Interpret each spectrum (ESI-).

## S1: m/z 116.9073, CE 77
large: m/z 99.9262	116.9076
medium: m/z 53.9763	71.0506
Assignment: Composition CCl3-; not identified further. This scan alone may not settle the call. Eluted at 1.1 min.

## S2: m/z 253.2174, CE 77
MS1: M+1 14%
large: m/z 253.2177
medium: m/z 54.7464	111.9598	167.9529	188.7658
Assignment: Composition C16H29O2-; not identified further. This scan alone may not settle the call. Eluted at 1.1 min.

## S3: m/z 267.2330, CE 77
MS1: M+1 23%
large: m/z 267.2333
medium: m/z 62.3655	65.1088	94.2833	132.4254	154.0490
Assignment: Best ion formula, uncertain: C17H31O2-. This scan alone may not settle the call. Eluted at 1.1 min.

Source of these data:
Species: Escherichia coli
MS platform: Thermo Orbitrap Exploris 240
Material: bacterial cell pellet
Time: 2 h
Strain: clinical isolate
Treatment: untreated growth control
This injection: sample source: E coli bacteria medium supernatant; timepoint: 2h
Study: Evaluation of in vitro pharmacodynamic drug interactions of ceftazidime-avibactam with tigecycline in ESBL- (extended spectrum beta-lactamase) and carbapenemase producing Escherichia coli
